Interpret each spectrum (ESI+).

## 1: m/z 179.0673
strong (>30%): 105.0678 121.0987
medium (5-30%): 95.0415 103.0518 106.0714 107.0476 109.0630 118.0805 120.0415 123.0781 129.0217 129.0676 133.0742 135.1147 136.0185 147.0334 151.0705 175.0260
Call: Tentative composition C8H12NaO3+. Retention time: 148 s.
Fragment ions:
123.0781 C6H12NaO+
109.0630 C5H10NaO+
107.0476 C5H8NaO+

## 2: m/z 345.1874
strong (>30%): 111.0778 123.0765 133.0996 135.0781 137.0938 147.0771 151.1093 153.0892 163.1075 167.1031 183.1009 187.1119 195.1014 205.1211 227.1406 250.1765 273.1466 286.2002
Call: Fragments with one fitting formula: 163.1075 C6H15N2O3+. No confident formula. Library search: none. Retention time: 191 s.

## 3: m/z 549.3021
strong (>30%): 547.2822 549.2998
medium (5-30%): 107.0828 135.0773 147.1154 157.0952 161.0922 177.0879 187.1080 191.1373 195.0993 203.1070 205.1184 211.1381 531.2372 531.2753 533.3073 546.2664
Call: Tentative composition C28H46NaO9+. Another ion of the same compound would help confirm this. Retention time: 260 s.

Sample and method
Organism: Atta texana
Acquired on: maXis
Setting: fungus garden layer D
Extract: dichloromethane-methanol (2:1)
Material: fungus garden
Method: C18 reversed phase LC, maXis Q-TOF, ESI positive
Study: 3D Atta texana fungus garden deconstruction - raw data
Keywords: Atta texana, Fungus-growing Atta texana
